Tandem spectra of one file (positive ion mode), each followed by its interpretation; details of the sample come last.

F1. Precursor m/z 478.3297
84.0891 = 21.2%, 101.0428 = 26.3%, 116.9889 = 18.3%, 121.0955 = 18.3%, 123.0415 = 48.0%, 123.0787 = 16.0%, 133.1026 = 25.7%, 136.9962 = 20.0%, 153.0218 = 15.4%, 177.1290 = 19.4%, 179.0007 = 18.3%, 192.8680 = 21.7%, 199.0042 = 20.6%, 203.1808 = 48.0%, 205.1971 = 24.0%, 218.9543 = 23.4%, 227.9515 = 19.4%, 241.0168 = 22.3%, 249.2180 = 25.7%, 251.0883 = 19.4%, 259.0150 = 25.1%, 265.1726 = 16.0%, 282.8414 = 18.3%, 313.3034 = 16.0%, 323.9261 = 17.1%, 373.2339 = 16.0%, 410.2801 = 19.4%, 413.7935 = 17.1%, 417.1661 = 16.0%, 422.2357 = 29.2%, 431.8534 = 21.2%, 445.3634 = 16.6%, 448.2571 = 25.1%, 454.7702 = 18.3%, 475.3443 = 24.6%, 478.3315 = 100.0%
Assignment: Ion formula probably C24H49NO6P+. This scan alone may not settle the call. RT 664 s.

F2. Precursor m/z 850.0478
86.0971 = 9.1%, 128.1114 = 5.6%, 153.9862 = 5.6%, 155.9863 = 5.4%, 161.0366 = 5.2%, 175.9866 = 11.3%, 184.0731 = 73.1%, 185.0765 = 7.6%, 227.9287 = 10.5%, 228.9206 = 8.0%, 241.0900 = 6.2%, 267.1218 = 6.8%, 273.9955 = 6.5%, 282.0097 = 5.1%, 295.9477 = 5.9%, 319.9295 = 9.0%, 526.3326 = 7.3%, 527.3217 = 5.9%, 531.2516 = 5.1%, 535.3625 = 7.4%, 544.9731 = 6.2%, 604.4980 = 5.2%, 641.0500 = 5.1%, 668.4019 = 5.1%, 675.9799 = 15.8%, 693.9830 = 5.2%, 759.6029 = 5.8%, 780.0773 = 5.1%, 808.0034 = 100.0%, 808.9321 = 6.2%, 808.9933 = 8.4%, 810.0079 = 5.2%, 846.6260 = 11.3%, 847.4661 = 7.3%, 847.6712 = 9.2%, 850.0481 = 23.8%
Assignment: Losses from the precursor: C3H6 to 808.0034. Formula: undetermined. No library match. RT 666 s.

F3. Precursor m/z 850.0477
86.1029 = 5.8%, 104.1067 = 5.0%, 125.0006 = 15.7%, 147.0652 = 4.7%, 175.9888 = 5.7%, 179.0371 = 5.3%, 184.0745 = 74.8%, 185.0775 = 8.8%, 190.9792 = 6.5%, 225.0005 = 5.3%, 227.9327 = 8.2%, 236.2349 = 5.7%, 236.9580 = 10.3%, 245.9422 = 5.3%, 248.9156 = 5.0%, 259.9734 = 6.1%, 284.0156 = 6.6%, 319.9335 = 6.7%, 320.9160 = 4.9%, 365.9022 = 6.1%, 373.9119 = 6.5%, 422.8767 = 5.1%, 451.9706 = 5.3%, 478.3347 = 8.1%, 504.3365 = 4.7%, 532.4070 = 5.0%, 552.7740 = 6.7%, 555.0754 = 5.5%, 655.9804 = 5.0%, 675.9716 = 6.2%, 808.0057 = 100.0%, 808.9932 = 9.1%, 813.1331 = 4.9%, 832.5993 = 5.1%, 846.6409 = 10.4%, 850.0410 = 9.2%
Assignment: Losses from the precursor: C3H6 to 808.0057. Formula: undetermined. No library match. RT 669 s.

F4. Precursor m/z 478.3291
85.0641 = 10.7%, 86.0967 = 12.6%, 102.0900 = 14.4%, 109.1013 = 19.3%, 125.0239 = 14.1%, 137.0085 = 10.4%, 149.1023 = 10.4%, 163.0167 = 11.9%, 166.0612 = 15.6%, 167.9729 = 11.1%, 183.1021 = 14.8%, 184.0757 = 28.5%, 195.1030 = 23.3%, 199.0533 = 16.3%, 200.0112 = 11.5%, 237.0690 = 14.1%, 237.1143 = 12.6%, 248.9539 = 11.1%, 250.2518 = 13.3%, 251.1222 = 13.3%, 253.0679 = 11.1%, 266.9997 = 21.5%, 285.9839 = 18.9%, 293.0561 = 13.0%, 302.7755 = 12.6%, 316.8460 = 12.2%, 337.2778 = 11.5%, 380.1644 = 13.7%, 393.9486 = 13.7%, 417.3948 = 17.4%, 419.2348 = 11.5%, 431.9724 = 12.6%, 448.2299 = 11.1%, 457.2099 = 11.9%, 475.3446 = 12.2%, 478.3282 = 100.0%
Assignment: Ion formula probably C24H49NO6P+. This scan alone may not settle the call. RT 670 s.

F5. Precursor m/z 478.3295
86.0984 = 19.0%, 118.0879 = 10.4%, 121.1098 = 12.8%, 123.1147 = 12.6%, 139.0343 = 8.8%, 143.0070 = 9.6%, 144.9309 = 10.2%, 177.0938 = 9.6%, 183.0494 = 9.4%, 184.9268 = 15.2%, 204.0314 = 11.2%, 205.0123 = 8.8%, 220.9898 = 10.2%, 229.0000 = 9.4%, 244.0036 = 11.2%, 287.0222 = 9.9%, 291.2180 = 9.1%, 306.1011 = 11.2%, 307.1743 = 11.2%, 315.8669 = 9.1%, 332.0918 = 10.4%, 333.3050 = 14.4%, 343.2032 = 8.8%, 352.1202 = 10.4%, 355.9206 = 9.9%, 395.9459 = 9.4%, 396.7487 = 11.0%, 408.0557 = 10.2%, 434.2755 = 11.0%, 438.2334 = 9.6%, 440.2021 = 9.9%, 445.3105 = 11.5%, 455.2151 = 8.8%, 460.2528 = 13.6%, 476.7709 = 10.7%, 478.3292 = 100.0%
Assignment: Ion formula probably C24H49NO6P+. This scan alone may not settle the call. RT 671 s.

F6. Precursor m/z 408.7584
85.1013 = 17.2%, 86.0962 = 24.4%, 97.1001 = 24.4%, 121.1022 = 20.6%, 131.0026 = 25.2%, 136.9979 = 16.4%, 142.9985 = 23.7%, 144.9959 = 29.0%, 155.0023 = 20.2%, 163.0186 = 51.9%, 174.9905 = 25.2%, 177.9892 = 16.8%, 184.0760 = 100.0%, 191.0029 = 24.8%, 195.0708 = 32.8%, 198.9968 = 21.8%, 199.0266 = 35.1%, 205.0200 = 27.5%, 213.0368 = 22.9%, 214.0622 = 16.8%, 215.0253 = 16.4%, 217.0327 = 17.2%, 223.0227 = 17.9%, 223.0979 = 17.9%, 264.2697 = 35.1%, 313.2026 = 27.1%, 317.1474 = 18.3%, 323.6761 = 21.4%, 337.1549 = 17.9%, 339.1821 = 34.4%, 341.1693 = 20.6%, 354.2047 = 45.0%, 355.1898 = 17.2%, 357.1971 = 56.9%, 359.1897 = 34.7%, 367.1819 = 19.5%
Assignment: Formula: undetermined. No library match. RT 672 s.

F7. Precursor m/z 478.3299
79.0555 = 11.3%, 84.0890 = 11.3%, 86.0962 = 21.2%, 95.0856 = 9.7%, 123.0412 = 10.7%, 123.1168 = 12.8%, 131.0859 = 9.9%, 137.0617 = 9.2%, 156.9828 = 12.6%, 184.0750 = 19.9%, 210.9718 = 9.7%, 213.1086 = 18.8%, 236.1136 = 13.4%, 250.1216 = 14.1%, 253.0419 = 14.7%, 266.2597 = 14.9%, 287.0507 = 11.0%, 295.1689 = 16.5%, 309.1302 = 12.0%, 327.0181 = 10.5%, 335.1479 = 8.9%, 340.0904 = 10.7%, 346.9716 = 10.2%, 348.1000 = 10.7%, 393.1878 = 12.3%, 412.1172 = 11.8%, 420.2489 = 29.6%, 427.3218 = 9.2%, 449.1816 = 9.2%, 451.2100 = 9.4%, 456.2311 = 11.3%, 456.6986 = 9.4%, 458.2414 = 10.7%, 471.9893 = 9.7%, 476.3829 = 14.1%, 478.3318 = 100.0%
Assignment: Ion formula probably C24H49NO6P+. This scan alone may not settle the call. RT 673 s.

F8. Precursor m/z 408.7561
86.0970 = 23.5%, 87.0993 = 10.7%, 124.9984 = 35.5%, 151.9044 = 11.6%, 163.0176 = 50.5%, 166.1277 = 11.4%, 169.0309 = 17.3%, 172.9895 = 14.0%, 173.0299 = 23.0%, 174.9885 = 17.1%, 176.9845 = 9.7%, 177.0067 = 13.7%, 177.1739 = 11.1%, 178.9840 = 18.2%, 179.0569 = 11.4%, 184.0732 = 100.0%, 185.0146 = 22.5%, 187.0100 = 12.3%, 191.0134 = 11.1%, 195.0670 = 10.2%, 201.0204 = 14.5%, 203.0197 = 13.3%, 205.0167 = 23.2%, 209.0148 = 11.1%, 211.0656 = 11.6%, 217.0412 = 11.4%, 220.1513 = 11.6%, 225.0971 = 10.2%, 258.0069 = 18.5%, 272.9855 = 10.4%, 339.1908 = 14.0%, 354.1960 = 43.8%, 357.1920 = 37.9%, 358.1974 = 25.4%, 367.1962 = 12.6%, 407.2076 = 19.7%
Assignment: Formula: undetermined. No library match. RT 674 s.

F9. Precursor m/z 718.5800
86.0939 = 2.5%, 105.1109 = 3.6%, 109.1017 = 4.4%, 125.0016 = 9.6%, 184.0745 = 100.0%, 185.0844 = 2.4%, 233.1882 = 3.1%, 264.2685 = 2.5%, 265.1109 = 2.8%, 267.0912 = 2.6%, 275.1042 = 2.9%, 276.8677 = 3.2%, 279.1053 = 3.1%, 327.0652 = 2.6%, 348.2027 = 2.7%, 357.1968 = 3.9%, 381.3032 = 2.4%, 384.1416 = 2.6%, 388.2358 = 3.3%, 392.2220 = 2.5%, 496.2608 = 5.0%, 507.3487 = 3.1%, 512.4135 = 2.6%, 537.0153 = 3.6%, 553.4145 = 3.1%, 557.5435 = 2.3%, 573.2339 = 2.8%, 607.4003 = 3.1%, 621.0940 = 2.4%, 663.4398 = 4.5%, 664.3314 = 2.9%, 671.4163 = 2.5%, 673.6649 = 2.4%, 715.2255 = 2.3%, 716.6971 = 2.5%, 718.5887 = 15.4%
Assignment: Likely the lipid PC O-32:1 (C40H80NO7P, [M+H]+). This scan alone may not settle the call. RT 676 s.
Peak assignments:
  184.0745 C5H15NO4P+
  109.1017 C8H13+

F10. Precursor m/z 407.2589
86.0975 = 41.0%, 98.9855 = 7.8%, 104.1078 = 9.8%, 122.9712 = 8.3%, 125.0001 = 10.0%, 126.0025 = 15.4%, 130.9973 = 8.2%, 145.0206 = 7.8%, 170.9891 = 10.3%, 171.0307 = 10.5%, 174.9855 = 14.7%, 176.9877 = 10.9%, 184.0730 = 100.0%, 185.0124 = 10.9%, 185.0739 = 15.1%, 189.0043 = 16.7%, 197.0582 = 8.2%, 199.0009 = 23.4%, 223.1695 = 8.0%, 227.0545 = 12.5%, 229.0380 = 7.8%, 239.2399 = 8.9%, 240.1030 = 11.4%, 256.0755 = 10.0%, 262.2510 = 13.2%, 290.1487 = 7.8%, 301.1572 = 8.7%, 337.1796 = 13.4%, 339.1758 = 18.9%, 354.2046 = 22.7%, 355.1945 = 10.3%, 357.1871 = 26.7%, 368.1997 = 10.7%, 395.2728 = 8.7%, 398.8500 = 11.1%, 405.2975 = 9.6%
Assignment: Formula: undetermined. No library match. RT 678 s.

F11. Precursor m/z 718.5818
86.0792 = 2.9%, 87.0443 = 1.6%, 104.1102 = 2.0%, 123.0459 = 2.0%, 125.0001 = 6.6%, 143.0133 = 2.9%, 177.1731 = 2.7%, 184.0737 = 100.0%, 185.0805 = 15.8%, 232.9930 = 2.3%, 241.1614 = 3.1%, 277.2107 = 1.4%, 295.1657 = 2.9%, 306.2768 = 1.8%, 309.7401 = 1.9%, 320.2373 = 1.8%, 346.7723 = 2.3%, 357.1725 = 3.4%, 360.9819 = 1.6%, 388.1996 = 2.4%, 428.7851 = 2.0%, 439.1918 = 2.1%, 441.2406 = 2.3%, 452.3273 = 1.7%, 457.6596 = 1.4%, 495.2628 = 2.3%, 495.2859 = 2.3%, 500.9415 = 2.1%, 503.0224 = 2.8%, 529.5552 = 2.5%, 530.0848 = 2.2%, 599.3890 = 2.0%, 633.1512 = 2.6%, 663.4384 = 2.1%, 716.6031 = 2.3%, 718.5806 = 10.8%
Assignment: Likely the lipid PC O-32:1 (C40H80NO7P, [M+H]+). RT 678 s.
Peak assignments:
  718.5806 precursor
  185.0805 C9H13O4+
  184.0737 C5H15NO4P+
  125.0001 C2H6O4P+

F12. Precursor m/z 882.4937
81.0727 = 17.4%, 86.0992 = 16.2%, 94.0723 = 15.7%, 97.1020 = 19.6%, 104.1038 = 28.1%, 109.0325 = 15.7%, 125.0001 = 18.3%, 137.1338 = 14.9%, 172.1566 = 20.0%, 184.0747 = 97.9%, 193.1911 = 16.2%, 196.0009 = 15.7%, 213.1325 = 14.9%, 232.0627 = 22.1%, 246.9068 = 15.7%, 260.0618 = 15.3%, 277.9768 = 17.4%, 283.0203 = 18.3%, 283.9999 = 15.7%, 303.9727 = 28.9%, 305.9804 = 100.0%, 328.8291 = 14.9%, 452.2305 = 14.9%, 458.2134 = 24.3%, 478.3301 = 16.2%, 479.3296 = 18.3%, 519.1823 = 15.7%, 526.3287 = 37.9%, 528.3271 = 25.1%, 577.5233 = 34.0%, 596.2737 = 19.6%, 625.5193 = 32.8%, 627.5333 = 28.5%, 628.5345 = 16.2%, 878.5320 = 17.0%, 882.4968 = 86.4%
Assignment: Formula: undetermined. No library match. RT 679 s.

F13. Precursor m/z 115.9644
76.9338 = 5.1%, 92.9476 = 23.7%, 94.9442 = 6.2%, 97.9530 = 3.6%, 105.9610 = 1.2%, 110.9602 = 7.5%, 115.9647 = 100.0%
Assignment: Reads as inorganic or metal-containing ion. RT 680 s.

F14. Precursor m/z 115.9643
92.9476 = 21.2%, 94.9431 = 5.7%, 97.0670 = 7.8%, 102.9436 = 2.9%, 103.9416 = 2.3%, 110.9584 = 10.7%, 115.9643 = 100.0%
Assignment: Reads as inorganic or metal-containing ion. RT 682 s.

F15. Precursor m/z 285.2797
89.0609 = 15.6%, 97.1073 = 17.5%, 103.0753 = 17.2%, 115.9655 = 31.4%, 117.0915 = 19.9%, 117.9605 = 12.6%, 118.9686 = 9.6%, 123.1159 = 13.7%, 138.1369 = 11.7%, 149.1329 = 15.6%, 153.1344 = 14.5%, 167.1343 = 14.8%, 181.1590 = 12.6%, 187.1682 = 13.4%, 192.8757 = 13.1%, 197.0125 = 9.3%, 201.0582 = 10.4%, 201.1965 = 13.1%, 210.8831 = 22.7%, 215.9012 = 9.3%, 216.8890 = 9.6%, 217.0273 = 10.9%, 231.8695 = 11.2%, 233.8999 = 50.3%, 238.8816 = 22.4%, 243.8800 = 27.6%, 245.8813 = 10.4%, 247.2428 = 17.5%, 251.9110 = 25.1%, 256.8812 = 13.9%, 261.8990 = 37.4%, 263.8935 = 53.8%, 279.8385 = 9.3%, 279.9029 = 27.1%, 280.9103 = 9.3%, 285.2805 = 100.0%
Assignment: Ion formula probably C18H37O2+. Much of the strong signal is not assigned to this ion. RT 683 s.

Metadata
Organism or sample type: Homo sapiens
Acquired on: maXis 4G
Preparation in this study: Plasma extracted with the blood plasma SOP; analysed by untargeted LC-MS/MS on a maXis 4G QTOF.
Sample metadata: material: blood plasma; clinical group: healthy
Data set: Nobel twin study blood plasma
Tags: blood, serum, twins, NAFLD, Cirrhosis
Repository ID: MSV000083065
